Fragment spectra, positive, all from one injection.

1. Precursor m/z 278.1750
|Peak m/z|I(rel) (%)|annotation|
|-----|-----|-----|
|67.0544|3|C5H7+|
|70.0652|2|C4H8N+|
|81.0700|4|C6H9+ (loss of C10H15NO3)|
|95.0856|4|C7H11+ (loss of C9H13NO3)|
|97.1012|3|C7H13+ (loss of C9H11NO3)|
|107.0491|2|C7H7O+ (loss of C9H17NO2)|
|109.1013|2|C8H13+ (loss of C8H11NO3)|
|116.0707|2|C5H10NO2+ (loss of C11H14O)|
|136.0759|2|C8H10NO+ (loss of C8H14O2)|
|140.0343|15|C6H6NO3+ (loss of C10H18)|
|154.0499|5|C7H8NO3+ (loss of C9H16)|
|158.0601|2||
|182.0812|3|C9H12NO3+ (loss of C7H12)|
|191.0819|2||
|208.0970|3|C11H14NO3+ (loss of C5H10)|
|237.0735|2||
|261.0885|4||
|278.1751|100|precursor|
Which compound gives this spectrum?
Likely formula C16H23NO3 ([M+H]+, ion C16H24NO3+). RT = 29 s.
Candidates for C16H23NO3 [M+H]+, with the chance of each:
  Cordypyridone B, C=CC1(C)CC(C)CC(C)C1c1c(O)ccn(O)c1=O (33%)
  CC1CC(C)C2c3c(ccn(O)c3=O)OC(C)C2(C)C1 (16%)
  C=CCC1CC(C)CC(C)C1c1c(O)ccn(O)c1=O (12%)
  Hypocrellutin A, CC1CC(C)C2c3c(ccn(O)c3=O)OC(C)(C1)C2C (10%)
  other (29%)

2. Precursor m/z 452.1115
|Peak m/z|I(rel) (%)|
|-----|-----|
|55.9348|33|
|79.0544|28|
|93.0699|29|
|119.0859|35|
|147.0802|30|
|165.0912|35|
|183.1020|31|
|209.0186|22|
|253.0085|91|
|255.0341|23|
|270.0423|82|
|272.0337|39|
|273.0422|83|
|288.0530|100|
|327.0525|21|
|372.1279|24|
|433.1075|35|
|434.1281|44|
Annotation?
Small ions: 165.0912 C10H13O2+, 119.0859 C9H11+, 93.0699 C7H9+, 79.0544 C6H7+. RT = 90 s

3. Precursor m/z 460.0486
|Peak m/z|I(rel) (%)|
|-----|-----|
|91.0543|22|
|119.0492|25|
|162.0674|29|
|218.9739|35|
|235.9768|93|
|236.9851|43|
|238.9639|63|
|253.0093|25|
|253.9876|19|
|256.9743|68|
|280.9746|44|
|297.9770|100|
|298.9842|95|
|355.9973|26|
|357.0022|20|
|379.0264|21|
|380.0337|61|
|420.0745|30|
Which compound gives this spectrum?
Reads as metal adduct ion. RT = 97 s

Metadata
Instrument: Q Exactive
Preparation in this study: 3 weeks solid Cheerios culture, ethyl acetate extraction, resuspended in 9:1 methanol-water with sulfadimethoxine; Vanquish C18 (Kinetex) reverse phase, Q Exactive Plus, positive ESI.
Run type: pooled QC
Method: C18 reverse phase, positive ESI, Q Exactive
Study: Chemical and Genetic Fungal Diversity
